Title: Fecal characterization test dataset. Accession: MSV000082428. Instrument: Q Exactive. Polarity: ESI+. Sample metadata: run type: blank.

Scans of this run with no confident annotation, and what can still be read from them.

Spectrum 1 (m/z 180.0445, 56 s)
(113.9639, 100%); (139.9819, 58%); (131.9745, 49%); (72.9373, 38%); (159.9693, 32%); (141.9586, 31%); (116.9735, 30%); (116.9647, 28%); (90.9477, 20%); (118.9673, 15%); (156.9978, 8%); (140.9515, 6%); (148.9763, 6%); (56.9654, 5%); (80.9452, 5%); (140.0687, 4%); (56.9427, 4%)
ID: Likely iron adduct ion: FeC5H16O3+. Estimated probability 0.93.

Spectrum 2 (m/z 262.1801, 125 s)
(262.1800, 100%) C16H24NO2+ precursor; (58.0655, 20%) C3H8N+; (200.2008, 6%); (118.0097, 4%); (90.9769, 3%); (57.0703, 3%) C4H9+; (142.0285, 3%)
ID: Best ion formula, uncertain: C16H24NO2+. Estimated probability 0.66.
Ranked candidates for C16H25NO3 [M+H-H2O]+: Axomadol, COc1cccc(C2(O)CC(O)CCC2CN(C)C)c1: 0.10 | other: 0.90

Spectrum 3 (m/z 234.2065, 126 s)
(234.2063, 100%) C12H28NO3+ precursor; (186.1854, 46%) C11H24NO+ (CH4O2 lost); (217.1204, 8%); (189.1281, 7%); (216.1959, 7%) C12H26NO2+ (H2O lost); (57.0707, 5%) C4H9+; (87.0216, 5%); (120.1628, 5%); (81.0788, 5%)
ID: Best ion formula, uncertain: C12H28NO3+. Estimated probability 0.74.
Ranked candidates: N,N-bis(2-hydroxyethyl)octan-1-amine oxide, CCCCCCCC[N+]([O-])(CCO)CCO as [M+H]+: 0.13 | 2-hydroxylauric acid, CCCCCCCCCCC(O)C(=O)O as [M+NH4]+: 0.05 | hexyl-hydroxy-(4-hydroxybutyl)-(2-hydroxyethyl)azanium, CCCCCC[N+](O)(CCO)CCCCO as [M]+: 0.05 | other: 0.77
